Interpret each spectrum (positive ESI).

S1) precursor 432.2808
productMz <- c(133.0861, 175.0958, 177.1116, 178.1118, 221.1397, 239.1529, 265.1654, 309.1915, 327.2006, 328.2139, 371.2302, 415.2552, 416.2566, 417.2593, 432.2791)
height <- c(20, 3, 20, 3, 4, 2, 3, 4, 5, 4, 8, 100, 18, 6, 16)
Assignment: [M+NH4]+ of C18H38O10, probably Nonaethylene glycol, OCCOCCOCCOCCOCCOCCOCCOCCOCCO. Retention 159 s.
Assigned peaks: 133.0861 C6H13O3+ (*CCOCCOCCO); 177.1116 C8H17O4+ (*CCOCCOCCOCCO); 221.1397 C10H21O5+ (*CCOCCOCCOCCOCCO); 327.2006 C14H31O8+ (*OCCOCCOCCOCCOCCOCCOCCO); 328.2139 C17H30NO5+; 415.2552 C18H39O10+; 432.2791 precursor
Possible structures for C18H38O10 [M+NH4]+ (probability): 0.85 Nonaethylene glycol, OCCOCCOCCOCCOCCOCCOCCOCCOCCO; 0.15 not listed

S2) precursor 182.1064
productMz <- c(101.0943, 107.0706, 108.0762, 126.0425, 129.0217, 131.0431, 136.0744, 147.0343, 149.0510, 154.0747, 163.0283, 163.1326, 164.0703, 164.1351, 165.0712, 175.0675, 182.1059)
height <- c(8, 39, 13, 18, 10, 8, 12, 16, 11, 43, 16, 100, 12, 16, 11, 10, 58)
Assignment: Mass differences fit C2H4 to 154.0747, C4H8 to 126.0425. No confident formula. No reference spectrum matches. Retention 166 s.

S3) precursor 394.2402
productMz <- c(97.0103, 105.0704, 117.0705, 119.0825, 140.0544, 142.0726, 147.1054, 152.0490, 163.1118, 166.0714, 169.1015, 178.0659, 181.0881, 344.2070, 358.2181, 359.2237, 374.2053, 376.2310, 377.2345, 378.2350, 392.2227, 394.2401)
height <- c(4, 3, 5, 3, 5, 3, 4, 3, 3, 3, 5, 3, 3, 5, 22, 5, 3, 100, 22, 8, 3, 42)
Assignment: Mass differences fit H2O to 376.2310, 2 H2O to 358.2181. No confident formula. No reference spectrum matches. Retention 172 s.

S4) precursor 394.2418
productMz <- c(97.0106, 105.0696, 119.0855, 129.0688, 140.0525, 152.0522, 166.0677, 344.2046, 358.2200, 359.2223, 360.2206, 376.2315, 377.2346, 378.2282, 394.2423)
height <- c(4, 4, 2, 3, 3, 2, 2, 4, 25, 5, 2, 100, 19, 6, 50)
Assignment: Mass differences fit H2O to 376.2315, 2 H2O to 358.2200. Ranked ion formulas (unconfirmed): C22H36NO3S+ (score 0.67, explains 75%). If C22H36NO3S+: assigned ions: 376.2315 C22H34NO2S+, 358.2200 C22H32NOS+, 344.2046 C21H30NOS+, 97.0106 C5H5S+. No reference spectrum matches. Retention 173 s.

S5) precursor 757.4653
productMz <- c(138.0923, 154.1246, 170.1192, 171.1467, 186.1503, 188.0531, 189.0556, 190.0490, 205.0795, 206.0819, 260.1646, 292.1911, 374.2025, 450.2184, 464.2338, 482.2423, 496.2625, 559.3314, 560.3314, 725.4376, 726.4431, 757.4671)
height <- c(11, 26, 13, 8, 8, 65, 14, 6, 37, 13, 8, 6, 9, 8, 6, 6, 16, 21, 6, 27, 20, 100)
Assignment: Tentatively CCC(C)C(C(CC(=O)N1CCCC1C(OC)C(C)C(=O)NC(Cc1ccccc1)c1nccs1)OC)N(C)C(=O)C(NC(=O)C(N)C(C)C)C(C)C or a related isomer (C40H64N6O6S, [M+H]+). Retention 178 s.
Assigned peaks: 138.0923 C8H12NO+; 188.0531 C11H10NS+; 190.0490 C10H8NO3+; 205.0795 C11H13N2S+; 260.1646 C16H22NO2+; 292.1911 C17H26NO3+; 496.2625 C28H38N3O3S+; 559.3314 C30H47N4O4S+; 725.4376 C39H61N6O5S+; 757.4671 precursor
Possible structures for C40H64N6O6S [M+H]+ (probability): 0.18 CCC(C)C(C(CC(=O)N1CCCC1C(OC)C(C)C(=O)NC(Cc1ccccc1)c1nccs1)OC)N(C)C(=O)C(NC(=O)C(C)(C)NC)C(C)C; 0.07 CCC(C)C(C(CC(=O)N1CCCC1C(OC)C(C)C(=O)NC(Cc1ccccc1)c1nccs1)OC)N(C)C(=O)C(NC(=O)C(C)(C)CN)C(C)C; 0.04 CCC(C)C(C(CC(=O)N1CCCC1C(OC)C(C)C(=O)NC(Cc1ccccc1)c1nccs1)OC)N(C)C(=O)C(NC(=O)C(N)C(C)C)C(C)C; 0.71 not listed

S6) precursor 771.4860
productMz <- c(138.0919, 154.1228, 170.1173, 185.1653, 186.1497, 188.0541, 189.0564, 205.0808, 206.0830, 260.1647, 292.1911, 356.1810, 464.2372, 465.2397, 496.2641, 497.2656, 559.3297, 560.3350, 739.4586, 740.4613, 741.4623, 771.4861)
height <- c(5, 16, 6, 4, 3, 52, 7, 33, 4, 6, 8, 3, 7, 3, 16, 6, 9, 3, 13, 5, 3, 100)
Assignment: C41H67N6O6S+; most likely C41H66N6O6S as [M+H]+. No structure assigned. Class: Peptidomimetics. Retention 180 s.
Assigned peaks: 138.0919 C8H12NO+; 154.1228 C9H16NO+; 170.1173 C9H16NO2+; 185.1653 C10H21N2O+; 186.1497 C10H20NO2+; 205.0808 C7H13N2O5+; 260.1647 C16H22NO2+; 292.1911 C17H26NO3+; 464.2372 C27H34N3O2S+; 496.2641 C28H38N3O3S+; 739.4586 C40H63N6O5S+; 771.4861 precursor
Possible structures for C41H66N6O6S [M+H]+ (probability): 0.30 CCC(C)C(C(CC(=O)N1CCCC1C(OC)C(C)C(=O)NC(Cc1ccccc1)c1nccs1)OC)N(C)C(=O)C(NC(=O)C(NC)C(C)C)C(C)C; 0.04 CCC(C)C(C(CC(=O)N1CCCC1C(OC)C(C)C(=O)NC(Cc1ccccc1)c1nccs1)OC)N(C)C(=O)C(NC(=O)C(C)(C)CNC)C(C)C; 0.66 not listed

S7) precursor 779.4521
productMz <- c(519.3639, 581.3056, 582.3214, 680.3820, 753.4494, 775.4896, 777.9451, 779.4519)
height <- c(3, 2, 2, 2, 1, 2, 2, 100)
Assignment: C40H64N6NaO6S+; most likely C40H64N6O6S as [M+Na]+. No structure assigned. This ion alone may not settle the call. Retention 180 s.
Assigned peaks: 753.4494 C39H64N5NaO6S+•; 779.4519 precursor

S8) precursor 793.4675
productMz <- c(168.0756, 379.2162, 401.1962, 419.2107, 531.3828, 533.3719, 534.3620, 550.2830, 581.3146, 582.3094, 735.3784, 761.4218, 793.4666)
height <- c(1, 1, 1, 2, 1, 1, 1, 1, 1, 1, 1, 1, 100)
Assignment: Tentatively CCC(C)C(C(CC(=O)N1CCCC1C(OC)C(C)C(=O)NC(Cc1ccccc1)c1nccs1)OC)N(C)C(=O)C(NC(=O)CN(C)C(C)C)C(C)C or a related isomer (C41H66N6O6S, [M+Na]+). Class: Peptidomimetics. This ion alone may not settle the call. Retention 180 s.

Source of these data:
Sample origin: Cyanobacteria
MS platform: maXis
Study: Cyanobacteria Plate 32 33 34
Tags: cyanobacterial extracts
